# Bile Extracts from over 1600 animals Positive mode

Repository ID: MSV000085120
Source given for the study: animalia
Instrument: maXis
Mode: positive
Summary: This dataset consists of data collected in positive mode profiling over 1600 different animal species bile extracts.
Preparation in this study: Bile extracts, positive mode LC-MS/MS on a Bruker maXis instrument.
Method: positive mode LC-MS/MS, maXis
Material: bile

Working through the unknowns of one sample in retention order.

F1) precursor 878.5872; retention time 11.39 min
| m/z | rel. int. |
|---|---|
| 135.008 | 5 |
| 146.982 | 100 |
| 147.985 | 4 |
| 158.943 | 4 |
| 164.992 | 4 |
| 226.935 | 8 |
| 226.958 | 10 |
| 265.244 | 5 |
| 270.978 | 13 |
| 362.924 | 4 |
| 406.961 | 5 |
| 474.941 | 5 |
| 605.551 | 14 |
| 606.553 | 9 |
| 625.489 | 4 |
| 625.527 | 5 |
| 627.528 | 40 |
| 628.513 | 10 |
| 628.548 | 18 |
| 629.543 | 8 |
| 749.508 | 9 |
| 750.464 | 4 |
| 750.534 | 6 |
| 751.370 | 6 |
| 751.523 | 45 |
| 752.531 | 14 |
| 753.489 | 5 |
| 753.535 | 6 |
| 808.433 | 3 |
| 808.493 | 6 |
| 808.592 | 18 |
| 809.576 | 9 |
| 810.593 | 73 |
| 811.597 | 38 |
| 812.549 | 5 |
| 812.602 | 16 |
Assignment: Best ion formula, uncertain: C47H86NNaO10P+. Another ion of the same compound would help confirm this. Estimated probability 0.61.

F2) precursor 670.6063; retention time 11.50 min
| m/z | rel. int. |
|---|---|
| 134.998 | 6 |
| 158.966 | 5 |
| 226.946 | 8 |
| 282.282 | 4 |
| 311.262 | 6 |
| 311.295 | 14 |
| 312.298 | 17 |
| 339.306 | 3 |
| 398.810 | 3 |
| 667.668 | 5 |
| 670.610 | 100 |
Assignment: Best ion formula, uncertain: C44H80NO3+. This scan alone may not settle the call.

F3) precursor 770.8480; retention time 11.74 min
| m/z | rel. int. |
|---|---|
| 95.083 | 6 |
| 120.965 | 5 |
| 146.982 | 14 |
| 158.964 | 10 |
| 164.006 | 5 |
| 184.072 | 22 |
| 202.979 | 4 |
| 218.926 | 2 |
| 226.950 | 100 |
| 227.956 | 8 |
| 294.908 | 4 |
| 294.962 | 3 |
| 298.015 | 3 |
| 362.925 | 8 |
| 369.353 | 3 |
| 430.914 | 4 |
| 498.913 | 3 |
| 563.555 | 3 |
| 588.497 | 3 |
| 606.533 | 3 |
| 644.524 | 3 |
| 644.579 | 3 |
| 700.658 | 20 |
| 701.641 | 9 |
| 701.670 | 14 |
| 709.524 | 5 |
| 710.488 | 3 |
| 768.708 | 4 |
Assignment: Reads as salt cluster ion (C11H7O18F6Na10+). This scan alone may not settle the call. Estimated probability 0.88.
